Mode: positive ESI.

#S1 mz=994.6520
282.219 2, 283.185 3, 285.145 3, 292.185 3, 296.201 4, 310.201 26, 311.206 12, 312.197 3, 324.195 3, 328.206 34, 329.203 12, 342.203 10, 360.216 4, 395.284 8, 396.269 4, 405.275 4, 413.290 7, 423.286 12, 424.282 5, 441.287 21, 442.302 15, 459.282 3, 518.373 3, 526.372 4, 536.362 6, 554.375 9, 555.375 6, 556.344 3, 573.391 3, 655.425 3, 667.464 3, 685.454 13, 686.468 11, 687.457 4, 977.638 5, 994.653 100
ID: Ion formula probably C50H88N7O13+. Confidence 0.58. Retention 1686 s.
Chance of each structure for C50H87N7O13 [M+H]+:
- CCCCCCCCCC1CC(=O)NC(CCC(=O)O)C(=O)NC(CC(C)C)C(=O)NC(CC(C)C)C(=O)NC(C(C)C)C(=O)NC(CC(=O)O)C(=O)NC(CC(C)C)C(=O)NC(CC(C)C)C(=O)O1 (0.20)
- Lipopeptide NO, CC(C)CCCCCCC1CC(=O)NC(CCC(=O)O)C(=O)NC(CC(C)C)C(=O)NC(CC(C)C)C(=O)NC(C(C)C)C(=O)NC(CC(=O)O)C(=O)NC(CC(C)C)C(=O)NC(CC(C)C)C(=O)O1 (0.15)
- not listed (0.65)

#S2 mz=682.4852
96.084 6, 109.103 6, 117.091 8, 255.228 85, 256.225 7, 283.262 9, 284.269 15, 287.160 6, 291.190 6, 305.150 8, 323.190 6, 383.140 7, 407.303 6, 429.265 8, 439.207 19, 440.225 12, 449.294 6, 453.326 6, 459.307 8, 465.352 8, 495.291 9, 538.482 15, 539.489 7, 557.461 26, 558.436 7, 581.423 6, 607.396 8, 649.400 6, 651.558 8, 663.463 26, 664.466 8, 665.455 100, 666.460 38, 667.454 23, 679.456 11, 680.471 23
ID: Precursor loses NH3 to 665.455. Small ions: 109.103 C8H13+. Formula: undetermined. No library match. Retention 1671 s.

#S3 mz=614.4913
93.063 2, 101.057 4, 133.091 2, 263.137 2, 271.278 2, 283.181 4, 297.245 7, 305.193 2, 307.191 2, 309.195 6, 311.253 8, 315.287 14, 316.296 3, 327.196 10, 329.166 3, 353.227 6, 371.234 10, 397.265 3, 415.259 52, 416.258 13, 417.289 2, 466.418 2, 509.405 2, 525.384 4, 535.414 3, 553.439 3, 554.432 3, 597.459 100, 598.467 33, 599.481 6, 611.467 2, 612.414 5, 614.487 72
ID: Precursor loses NH3 to 597.459. Ranked ion formulas (unconfirmed): C37H64N3O4+ (score 0.09, explains 88%). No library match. Retention 1657 s.

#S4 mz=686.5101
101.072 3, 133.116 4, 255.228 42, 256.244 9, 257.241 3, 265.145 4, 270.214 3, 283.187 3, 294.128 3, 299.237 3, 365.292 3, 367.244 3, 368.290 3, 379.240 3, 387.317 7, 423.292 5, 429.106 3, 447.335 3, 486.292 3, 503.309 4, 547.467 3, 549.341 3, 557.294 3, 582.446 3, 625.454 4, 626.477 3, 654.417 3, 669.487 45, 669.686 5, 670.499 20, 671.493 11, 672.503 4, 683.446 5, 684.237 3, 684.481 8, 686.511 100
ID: Precursor loses NH3 to 669.487. Small ions: 101.072 C4H9N2O+. Formula: undetermined. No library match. Retention 1693 s.

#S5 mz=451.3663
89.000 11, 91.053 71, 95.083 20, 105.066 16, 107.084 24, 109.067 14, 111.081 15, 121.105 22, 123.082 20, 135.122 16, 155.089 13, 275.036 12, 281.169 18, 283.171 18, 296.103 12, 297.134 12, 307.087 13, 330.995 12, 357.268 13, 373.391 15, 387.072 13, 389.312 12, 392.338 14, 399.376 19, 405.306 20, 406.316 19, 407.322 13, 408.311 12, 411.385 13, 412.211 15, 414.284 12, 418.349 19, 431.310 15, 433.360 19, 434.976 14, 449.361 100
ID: Composition C24H51O7+; not identified further. Another ion of the same compound would help confirm this. Retention 1639 s.

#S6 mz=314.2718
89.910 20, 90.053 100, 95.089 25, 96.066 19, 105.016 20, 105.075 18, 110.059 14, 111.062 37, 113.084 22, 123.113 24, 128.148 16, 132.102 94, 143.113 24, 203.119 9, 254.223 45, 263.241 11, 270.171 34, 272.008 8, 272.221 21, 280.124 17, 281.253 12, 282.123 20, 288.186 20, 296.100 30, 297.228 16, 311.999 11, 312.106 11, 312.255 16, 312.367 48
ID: Likely formula C18H35NO3 ([M+H]+, ion C18H36NO3+). Retention 1693 s.

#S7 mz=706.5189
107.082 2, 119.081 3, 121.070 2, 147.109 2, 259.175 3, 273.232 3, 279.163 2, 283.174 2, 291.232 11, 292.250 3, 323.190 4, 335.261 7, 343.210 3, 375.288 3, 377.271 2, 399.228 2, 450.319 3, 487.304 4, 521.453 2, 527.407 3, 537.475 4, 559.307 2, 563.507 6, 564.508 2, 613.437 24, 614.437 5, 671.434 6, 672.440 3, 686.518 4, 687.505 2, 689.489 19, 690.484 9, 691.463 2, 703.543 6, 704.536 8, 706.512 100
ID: Precursor loses NH3 to 689.489. Ranked ion formulas (unconfirmed): C43H68N3O5+ (score 0.20, explains 74%). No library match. Retention 1657 s.

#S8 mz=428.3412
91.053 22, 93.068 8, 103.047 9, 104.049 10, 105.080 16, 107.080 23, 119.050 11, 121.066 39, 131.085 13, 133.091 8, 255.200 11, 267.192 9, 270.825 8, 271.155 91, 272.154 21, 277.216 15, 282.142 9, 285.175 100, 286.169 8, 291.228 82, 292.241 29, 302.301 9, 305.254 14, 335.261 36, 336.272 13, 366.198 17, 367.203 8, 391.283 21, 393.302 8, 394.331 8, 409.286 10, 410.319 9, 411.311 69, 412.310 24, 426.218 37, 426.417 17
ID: Precursor loses NH3 to 411.311. Ion formula probably C24H46NO5+. A better scan would help confirm this. Confidence 0.75. Retention 1637 s.

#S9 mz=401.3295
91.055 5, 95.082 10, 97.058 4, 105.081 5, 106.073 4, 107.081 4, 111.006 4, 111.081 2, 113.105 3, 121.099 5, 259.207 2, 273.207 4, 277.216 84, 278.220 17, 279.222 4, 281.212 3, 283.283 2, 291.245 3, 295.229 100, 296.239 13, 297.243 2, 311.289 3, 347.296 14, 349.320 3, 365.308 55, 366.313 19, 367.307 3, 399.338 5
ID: Precursor loses 2 H2O to 365.308, 3 H2O to 347.296. Formula: undetermined. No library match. Retention 1665 s.

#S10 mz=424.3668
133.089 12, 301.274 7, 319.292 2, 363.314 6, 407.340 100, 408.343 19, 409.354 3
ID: Precursor loses NH3 to 407.340. [M+NH4]+ of C22H46O6; a weak lead is Laureth-5, CCCCCCCCCCCCOCCOCCOCCOCCOCCO or something close to it. Likely class: Organooxygen compounds. Confidence 0.67. Retention 1642 s.
Chance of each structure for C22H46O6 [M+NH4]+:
- Laureth-5, CCCCCCCCCCCCOCCOCCOCCOCCOCCO (0.67)
- CC(C)CCCCCCCCCOCCOCCOCCOCCOCCO (0.04)
- CCCCCC(C)CCCCCOCCOCCOCCOCCOCCO (0.03)
- CCCCCCC(C)CCCCOCCOCCOCCOCCOCCO (0.03)
- not listed (0.23)

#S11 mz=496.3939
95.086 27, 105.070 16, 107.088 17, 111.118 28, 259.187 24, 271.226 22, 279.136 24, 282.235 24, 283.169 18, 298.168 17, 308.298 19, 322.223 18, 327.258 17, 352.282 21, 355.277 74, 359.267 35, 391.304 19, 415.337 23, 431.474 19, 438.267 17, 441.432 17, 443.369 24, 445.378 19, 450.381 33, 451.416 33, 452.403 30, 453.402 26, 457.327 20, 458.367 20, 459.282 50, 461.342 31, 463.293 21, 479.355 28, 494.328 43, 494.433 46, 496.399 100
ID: Precursor loses CO2 to 452.403. Small ions: 111.118 C8H15+, 95.086 C7H11+. Formula: undetermined. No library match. Retention 1679 s.

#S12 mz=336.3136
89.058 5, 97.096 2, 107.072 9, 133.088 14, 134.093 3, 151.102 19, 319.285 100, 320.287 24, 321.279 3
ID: Precursor loses NH3 to 319.285. Likely Triethylene Glycol Monododecyl Ether, CCCCCCCCCCCCOCCOCCOCCO or a close isomer (C18H38O4, [M+NH4]+). Likely class: Organooxygen compounds. Confidence 0.79. Retention 1655 s.
Chance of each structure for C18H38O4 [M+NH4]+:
- Triethylene Glycol Monododecyl Ether, CCCCCCCCCCCCOCCOCCOCCO (0.79)
- not listed (0.21)

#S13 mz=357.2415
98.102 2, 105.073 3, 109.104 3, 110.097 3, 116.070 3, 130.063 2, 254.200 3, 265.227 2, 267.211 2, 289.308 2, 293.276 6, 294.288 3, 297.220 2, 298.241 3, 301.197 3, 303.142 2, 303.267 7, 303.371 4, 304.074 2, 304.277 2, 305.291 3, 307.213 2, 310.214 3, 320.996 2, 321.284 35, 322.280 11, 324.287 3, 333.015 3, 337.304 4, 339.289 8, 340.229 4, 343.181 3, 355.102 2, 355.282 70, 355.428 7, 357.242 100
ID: Ion formula probably C18H38KO4+. Another ion of the same compound would help confirm this. Retention 1652 s.

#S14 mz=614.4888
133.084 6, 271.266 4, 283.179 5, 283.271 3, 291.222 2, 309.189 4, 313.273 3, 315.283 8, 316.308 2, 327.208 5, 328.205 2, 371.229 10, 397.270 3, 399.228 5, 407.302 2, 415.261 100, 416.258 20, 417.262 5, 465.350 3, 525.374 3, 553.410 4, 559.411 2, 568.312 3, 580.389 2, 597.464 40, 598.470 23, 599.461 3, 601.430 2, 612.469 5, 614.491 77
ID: Precursor loses NH3 to 597.464. Ranked ion formulas (unconfirmed): C37H64N3O4+ (score 0.37, explains 88%). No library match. Retention 1690 s.

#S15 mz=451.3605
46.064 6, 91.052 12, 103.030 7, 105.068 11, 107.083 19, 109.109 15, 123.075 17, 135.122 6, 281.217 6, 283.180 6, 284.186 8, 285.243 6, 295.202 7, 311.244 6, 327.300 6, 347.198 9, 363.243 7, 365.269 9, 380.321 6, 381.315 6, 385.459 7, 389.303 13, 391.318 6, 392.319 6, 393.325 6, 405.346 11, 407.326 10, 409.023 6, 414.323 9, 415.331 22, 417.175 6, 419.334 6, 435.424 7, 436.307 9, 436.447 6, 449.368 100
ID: Ion formula probably C24H51O7+. Another ion of the same compound would help confirm this. Some main peaks are unassigned, so the spectrum may be mixed. Retention 1636 s.

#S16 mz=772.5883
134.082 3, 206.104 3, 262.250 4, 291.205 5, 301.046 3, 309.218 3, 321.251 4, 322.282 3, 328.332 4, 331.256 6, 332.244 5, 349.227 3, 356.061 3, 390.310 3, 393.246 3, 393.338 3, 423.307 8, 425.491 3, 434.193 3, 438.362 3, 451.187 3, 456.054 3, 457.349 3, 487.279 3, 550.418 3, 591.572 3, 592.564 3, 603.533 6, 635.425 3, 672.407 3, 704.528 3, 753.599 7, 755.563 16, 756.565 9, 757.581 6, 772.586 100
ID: Precursor loses NH3 to 755.563, C5H8 to 704.528. Formula: undetermined. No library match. Retention 1658 s.

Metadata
Species: Micromonospora craterilacus
Mass spectrometer: micrOTOF-Q II
Preparation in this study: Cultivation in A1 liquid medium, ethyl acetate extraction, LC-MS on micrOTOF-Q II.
Extract: ethyl acetate
Material: culture extract
Medium: A1 liquid medium
Study: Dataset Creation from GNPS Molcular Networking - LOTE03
Keywords: Marine, Bacteria
